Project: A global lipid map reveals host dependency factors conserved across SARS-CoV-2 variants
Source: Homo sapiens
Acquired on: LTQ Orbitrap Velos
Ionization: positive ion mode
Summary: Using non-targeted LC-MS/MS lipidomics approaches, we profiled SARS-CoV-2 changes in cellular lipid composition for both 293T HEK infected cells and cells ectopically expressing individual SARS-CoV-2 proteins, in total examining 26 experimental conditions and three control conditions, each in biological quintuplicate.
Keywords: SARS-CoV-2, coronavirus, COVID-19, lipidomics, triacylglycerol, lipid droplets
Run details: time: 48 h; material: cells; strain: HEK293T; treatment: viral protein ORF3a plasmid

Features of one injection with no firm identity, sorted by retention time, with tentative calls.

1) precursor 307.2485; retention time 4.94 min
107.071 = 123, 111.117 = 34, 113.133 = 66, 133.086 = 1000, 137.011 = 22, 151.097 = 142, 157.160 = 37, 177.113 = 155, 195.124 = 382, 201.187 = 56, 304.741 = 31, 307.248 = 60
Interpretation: [M+H]+ of C16H34O5, probably CCCCCCCCOCCOCCOCCOCCO. Class: Organooxygen compounds. (p = 0.82).
Structure candidates for C16H34O5 [M+H]+, most likely first: CCCCCCCCOCCOCCOCCOCCO 0.82; other 0.18
Annotated peaks: 107.071 C4H11O3+; 113.133 C8H17+; 133.086 C6H13O3+; 151.097 C6H15O4+; 177.113 C8H17O4+; 195.124 C8H19O5+; 307.248 precursor

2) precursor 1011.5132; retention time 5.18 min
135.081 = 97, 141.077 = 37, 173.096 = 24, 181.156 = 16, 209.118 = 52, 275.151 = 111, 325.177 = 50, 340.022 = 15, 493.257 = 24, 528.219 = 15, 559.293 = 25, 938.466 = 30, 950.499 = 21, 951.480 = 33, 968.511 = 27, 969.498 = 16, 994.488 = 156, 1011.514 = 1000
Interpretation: Mass differences fit NH3 to 994.488. Low-mass fragments fit 141.077 C5H9N4O+, 135.081 C9H11O+.

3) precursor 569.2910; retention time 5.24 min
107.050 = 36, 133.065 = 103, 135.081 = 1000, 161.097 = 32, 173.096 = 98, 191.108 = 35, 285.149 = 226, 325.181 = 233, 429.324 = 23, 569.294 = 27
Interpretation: [M+H]+ of C36H40O6; a weak lead is CC(C)(c1ccc(O)cc1)c1ccc(OCC(O)COc2ccc(C(C)(C)c3ccc(OCC4CO4)cc3)cc2)cc1 or something close to it. (p = 0.51).
Structure candidates for C36H40O6 [M+H]+, most likely first: CC1(C)c2ccc(cc2)OCC(O)COc2ccc(cc2)C(C)(C)c2ccc(cc2)OCC(O)COc2ccc1cc2 0.30; CC(C)(c1ccc(O)cc1)c1ccc(OCC(O)COc2ccc(C(C)(C)c3ccc(OCC4CO4)cc3)cc2)cc1 0.25; other 0.45
Annotated peaks: 133.065 C9H9O+; 135.081 C9H11O+; 173.096 C12H13O+; 285.149 C18H21O3+; 325.181 C21H25O3+; 569.294 precursor

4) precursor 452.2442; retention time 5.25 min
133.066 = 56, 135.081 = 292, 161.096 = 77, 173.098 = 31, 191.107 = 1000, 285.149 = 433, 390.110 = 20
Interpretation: [M+NH4]+ of C27H30O5, probably CC(C)(c1ccc(OCC(O)COc2ccccc2)cc1)c1ccc(OCC2CO2)cc1. Class: Benzene and substituted derivatives. (p = 0.77).
Structure candidates for C27H30O5 [M+NH4]+, most likely first: CC(C)(c1ccc(OCC(O)COc2ccccc2)cc1)c1ccc(OCC2CO2)cc1 0.77; other 0.23
Annotated peaks: 133.066 C9H9O+; 135.081 C9H11O+; 161.096 C11H13O+; 191.107 C12H15O2+; 285.149 C18H21O3+

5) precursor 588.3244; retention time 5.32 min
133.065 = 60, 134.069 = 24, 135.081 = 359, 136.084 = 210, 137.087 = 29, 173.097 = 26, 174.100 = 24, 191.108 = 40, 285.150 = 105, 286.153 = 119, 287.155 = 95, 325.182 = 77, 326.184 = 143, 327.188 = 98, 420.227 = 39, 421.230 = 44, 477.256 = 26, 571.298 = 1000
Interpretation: Tentative composition C36H44NO6+. The selected precursor is its M+2 isotope peak.

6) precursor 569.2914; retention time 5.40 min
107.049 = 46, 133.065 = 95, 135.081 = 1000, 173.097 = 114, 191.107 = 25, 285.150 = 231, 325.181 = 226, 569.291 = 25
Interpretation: [M+H]+ of C36H40O6; a weak lead is CC(C)(c1ccc(O)cc1)c1ccc(OCC(O)COc2ccc(C(C)(C)c3ccc(OCC4CO4)cc3)cc2)cc1 or something close to it. Class: Benzene and substituted derivatives. (p = 0.51).
Structure candidates for C36H40O6 [M+H]+, most likely first: CC1(C)c2ccc(cc2)OCC(O)COc2ccc(cc2)C(C)(C)c2ccc(cc2)OCC(O)COc2ccc1cc2 0.30; CC(C)(c1ccc(O)cc1)c1ccc(OCC(O)COc2ccc(C(C)(C)c3ccc(OCC4CO4)cc3)cc2)cc1 0.25; other 0.45
Annotated peaks: 107.049 C7H7O+; 133.065 C9H9O+; 135.081 C9H11O+; 173.097 C12H13O+; 285.150 C18H21O3+; 325.181 C21H25O3+; 569.291 precursor

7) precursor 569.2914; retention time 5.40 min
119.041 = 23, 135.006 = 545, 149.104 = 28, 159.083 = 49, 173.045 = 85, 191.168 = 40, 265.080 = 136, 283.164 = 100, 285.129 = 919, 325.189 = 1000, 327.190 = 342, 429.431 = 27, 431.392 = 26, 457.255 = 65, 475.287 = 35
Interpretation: Tentative composition C36H41O6+. A better scan would help confirm this. Some main peaks are unassigned, so the spectrum may be mixed.

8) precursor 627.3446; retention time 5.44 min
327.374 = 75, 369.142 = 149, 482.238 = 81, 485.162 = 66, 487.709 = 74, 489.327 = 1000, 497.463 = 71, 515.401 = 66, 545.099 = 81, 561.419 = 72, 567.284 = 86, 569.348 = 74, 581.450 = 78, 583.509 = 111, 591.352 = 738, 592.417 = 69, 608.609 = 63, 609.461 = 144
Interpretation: Ion formula C38H47N2O6+; adduct and structure open. Another ion of the same compound would help confirm this.

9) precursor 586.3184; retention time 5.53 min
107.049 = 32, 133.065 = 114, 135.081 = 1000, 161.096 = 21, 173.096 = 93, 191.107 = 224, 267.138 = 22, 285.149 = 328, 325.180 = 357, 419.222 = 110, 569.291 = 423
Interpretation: [M+NH4]+ of C36H40O6; a weak lead is CC(C)(c1ccc(O)cc1)c1ccc(OCC(O)COc2ccc(C(C)(C)c3ccc(OCC4CO4)cc3)cc2)cc1 or something close to it. (p = 0.50).
Structure candidates for C36H40O6 [M+NH4]+, most likely first: CC(C)(c1ccc(O)cc1)c1ccc(OCC(O)COc2ccc(C(C)(C)c3ccc(OCC4CO4)cc3)cc2)cc1 0.39; CC1(C)c2ccc(cc2)OCC(O)COc2ccc(cc2)C(C)(C)c2ccc(cc2)OCC(O)COc2ccc1cc2 0.32; other 0.29
Annotated peaks: 133.065 C9H9O+; 135.081 C9H11O+; 173.096 C12H13O+; 191.107 C12H15O2+; 285.149 C18H21O3+; 325.180 C21H25O3+; 419.222 C27H31O4+; 569.291 C36H41O6+

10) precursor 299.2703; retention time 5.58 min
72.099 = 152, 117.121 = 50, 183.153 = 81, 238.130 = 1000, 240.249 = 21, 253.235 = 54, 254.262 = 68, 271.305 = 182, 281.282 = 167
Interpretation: Ion formula C17H35N2O2+; adduct and structure open. A better scan would help confirm this. Some main peaks are unassigned, so the spectrum may be mixed.

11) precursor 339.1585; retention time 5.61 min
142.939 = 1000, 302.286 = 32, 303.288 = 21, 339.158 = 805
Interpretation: Tentative composition C21H23O4+. Possibly formed in the source.

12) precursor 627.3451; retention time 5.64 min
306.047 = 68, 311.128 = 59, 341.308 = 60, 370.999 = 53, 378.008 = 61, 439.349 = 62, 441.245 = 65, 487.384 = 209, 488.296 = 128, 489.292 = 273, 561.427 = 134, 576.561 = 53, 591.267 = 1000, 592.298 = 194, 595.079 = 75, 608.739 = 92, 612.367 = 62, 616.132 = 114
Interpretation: Tentative composition C38H47N2O6+. Another ion of the same compound would help confirm this. Some main peaks are unassigned, so the spectrum may be mixed.

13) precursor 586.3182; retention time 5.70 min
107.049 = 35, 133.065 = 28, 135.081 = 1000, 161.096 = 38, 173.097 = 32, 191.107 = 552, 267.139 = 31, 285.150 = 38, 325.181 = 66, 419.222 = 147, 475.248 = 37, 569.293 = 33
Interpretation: [M+NH4]+ of C36H40O6; best candidate, uncertain: CC(C)(c1ccc(O)cc1)c1ccc(OCC(O)COc2ccc(C(C)(C)c3ccc(OCC4CO4)cc3)cc2)cc1. Class: Benzene and substituted derivatives. (p = 0.57).
Structure candidates for C36H40O6 [M+NH4]+, most likely first: CC(C)(c1ccc(O)cc1)c1ccc(OCC(O)COc2ccc(C(C)(C)c3ccc(OCC4CO4)cc3)cc2)cc1 0.57; CC1(C)c2ccc(cc2)OCC(O)COc2ccc(cc2)C(C)(C)c2ccc(cc2)OCC(O)COc2ccc1cc2 0.12; other 0.31
Annotated peaks: 135.081 C9H11O+; 191.107 C12H15O2+; 325.181 C21H25O3+; 419.222 C27H31O4+

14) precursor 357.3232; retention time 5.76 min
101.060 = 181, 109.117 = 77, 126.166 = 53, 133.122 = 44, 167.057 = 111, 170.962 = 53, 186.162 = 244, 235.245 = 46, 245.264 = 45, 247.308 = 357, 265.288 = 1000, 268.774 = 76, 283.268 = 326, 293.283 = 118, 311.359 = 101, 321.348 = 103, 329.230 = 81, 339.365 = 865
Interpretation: Low-mass fragments fit 101.060 C5H9O2+.

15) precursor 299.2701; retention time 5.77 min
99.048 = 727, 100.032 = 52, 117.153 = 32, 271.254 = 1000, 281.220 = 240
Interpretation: Ion formula C17H35N2O2+; adduct and structure open. A better scan would help confirm this. Some main peaks are unassigned, so the spectrum may be mixed.

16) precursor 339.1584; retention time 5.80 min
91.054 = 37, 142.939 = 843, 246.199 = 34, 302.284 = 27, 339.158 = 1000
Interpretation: Formula candidates: C15H32O2PS2+ (score 0.11, explains 69%).

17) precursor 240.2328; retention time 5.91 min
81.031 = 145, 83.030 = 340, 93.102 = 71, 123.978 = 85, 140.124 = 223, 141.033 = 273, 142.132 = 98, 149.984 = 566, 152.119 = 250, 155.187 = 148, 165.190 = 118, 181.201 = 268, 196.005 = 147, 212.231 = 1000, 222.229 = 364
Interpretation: Tentative composition C15H30NO+. A better scan would help confirm this. Some main peaks are unassigned, so the spectrum may be mixed.

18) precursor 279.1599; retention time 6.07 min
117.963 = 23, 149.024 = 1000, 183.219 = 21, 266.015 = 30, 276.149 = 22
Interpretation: Ion C16H23O4+, likely [M+H]+ of C16H22O4; structure open. Class: Benzene and substituted derivatives. (p = 0.78).
Structure candidates for C16H22O4 [M+H]+, most likely first: Diisobutyl phthalate, CC(C)COC(=O)c1ccccc1C(=O)OCC(C)C 0.30; Dibutyl phthalate, CCCCOC(=O)c1ccccc1C(=O)OCCCC 0.09; Octyl hydrogen phthalate, CCCCCCCCOC(=O)c1ccccc1C(=O)O 0.07; other 0.54
Annotated peaks: 149.024 C8H5O3+

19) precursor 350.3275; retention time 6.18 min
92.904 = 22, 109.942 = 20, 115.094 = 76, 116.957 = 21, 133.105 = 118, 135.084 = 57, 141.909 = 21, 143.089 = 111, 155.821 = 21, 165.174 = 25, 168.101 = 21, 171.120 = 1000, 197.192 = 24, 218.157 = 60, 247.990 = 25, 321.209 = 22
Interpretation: Tentative composition C19H44NO4+. This spectrum alone may not be enough to confirm it. Some main peaks are unassigned, so the spectrum may be mixed.

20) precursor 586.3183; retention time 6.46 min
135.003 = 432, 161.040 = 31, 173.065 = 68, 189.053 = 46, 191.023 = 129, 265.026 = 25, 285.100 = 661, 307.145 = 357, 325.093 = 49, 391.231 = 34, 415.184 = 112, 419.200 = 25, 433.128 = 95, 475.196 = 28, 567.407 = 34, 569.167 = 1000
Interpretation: Ion formula C36H44NO6+; adduct and structure open. A better scan would help confirm this. Some main peaks are unassigned, so the spectrum may be mixed.

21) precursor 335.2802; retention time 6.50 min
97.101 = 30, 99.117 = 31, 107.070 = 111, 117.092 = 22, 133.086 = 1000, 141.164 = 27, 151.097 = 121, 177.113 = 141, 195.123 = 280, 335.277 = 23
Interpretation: [M+H]+ of C18H38O5; a weak lead is 2-[2-[2-(2-decoxyethoxy)ethoxy]ethoxy]ethanol, CCCCCCCCCCOCCOCCOCCOCCO or something close to it. (p = 0.63).
Structure candidates for C18H38O5 [M+H]+, most likely first: 2-[2-[2-(2-decoxyethoxy)ethoxy]ethoxy]ethanol, CCCCCCCCCCOCCOCCOCCOCCO 0.63; 2-[2-[2-[2-(8-methylnonoxy)ethoxy]ethoxy]ethoxy]ethanol, CC(C)CCCCCCCOCCOCCOCCOCCO 0.05; other 0.32
Annotated peaks: 107.070 C4H11O3+; 151.097 C6H15O4+; 195.123 C8H19O5+; 335.277 precursor

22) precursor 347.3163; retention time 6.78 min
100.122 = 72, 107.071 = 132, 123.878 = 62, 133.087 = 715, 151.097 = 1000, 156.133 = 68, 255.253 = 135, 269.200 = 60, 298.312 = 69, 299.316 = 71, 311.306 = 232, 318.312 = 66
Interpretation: Ion C20H43O4+, likely [M+H]+ of C20H42O4; structure open. A better scan would help confirm this. (p = 0.76).
Structure candidates for C20H42O4 [M+H]+, most likely first: 2-[2-(2-tetradecoxyethoxy)ethoxy]ethanol, CCCCCCCCCCCCCCOCCOCCOCCO 0.24; 2-[2-(2-tetradecan-2-yloxyethoxy)ethoxy]ethanol, CCCCCCCCCCCCC(C)OCCOCCOCCO 0.07; 2-[2-(2-tetradecan-5-yloxyethoxy)ethoxy]ethanol, CCCCCCCCCC(CCCC)OCCOCCOCCO 0.03; 1-(3-hydroxypropoxy)-3-tetradecoxypropan-2-ol, CCCCCCCCCCCCCCOCC(O)COCCCO 0.03; other 0.63
Annotated peaks: 107.071 C4H11O3+; 151.097 C6H15O4+

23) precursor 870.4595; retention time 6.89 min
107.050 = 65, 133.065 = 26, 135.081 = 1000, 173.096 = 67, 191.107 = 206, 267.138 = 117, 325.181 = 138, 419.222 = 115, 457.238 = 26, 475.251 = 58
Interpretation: Ion C54H64NO9+, likely [M+NH4]+ of C54H60O9; structure open. (p = 0.83).
Structure candidates for C54H60O9 [M+NH4]+, most likely first: CC(C)(c1ccc(O)cc1)c1ccc(OCC(O)COc2ccc(C(C)(C)c3ccc(OCC(O)COc4ccc(C(C)(C)c5ccc(OCC6CO6)cc5)cc4)cc3)cc2)cc1 (in silico) 0.20; CC1(C)c2ccc(cc2)OCC(O)COc2ccc(cc2)C(C)(C)c2ccc(cc2)OCC(O)COc2ccc(cc2)C(C)(C)c2ccc(cc2)OCC(O)COc2ccc1cc2 0.04; other 0.76
Annotated peaks: 107.050 C7H7O+; 135.081 C9H11O+; 173.096 C12H13O+; 191.107 C12H15O2+; 267.138 C18H19O2+; 325.181 C21H25O3+; 419.222 C27H31O4+

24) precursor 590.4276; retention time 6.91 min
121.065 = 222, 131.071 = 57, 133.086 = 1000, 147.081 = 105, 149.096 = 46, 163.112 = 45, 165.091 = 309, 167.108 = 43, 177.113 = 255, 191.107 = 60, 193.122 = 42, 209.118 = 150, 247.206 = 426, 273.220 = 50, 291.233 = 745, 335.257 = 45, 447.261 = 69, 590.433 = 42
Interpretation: [M+NH4]+ of C31H56O9; a weak lead is CCCCCCCCCc1ccc(OCCOCCOCCOCCOCCOCCOCCOCCO)cc1 or something close to it. (p = 0.52).
Structure candidates for C31H56O9 [M+NH4]+, most likely first: CCCCCCCCCc1ccc(OCCOCCOCCOCCOCCOCCOCCOCCO)cc1 0.29; CCC(C)CCC(CC)c1ccc(OCCOCCOCCOCCOCCOCCOCCOCCO)cc1 0.04; CCCCCCC(C)(C)c1ccc(OCCOCCOCCOCCOCCOCCOCCOCCO)cc1 0.04; CCCCC(CCCC)c1ccc(OCCOCCOCCOCCOCCOCCOCCOCCO)cc1 0.03; other 0.60
Annotated peaks: 121.065 C8H9O+; 131.071 C6H11O3+; 147.081 C10H11O+; 149.096 C10H13O+; 163.112 C11H15O+; 165.091 C10H13O2+; 167.108 C10H15O2+; 191.107 C12H15O2+; 193.122 C12H17O2+; 209.118 C12H17O3+; 247.206 C17H27O+; 291.233 C19H31O2+; 447.261 C22H39O9+; 590.433 precursor

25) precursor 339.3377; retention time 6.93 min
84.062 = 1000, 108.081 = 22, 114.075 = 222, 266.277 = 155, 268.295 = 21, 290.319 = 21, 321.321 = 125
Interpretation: Tentative composition C21H43N2O+. A better scan would help confirm this. Some main peaks are unassigned, so the spectrum may be mixed.
